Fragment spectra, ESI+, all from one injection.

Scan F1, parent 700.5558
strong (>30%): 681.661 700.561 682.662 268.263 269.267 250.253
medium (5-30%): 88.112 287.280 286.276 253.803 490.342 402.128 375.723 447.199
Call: Ion formula probably C42H76NaO6+. The selected precursor is its M+1 isotope peak. The spectrum may be mixed. tR 18.6 min. CE 30.

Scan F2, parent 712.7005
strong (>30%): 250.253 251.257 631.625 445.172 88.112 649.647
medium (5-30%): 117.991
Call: Probably Cer 44:1;O3, C44H87NO4, as [M+NH4]+. The selected precursor is its M+1 isotope peak. Estimated probability 0.80. tR 18.7 min. CE 30.

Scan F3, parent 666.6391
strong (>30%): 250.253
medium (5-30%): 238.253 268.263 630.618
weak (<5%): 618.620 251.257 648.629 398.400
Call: Probably Cer 42:1;O3, C42H83NO4, as [M+H]+. Estimated probability 0.88. tR 18.7 min. CE 30.
Peak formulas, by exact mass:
- 630.618 C42H80NO2+ loss of 2 H2O
- 268.263 C17H34NO+
- 250.253 C17H32N+
- 238.253 C16H32N+

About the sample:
Organism: Caenorhabditis elegans
Instrument: Thermo Orbitrap ID-X Tribrid
Study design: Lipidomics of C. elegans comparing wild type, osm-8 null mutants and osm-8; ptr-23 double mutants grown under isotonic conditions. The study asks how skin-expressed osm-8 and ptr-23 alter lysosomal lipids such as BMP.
Sample: medium: NGM plates with OP50, 51 mM NaCl; genotype: wild type; material: whole worms (day 1 adults); time: day 1 adult; method: positive mode lipidomics, C18
Dataset: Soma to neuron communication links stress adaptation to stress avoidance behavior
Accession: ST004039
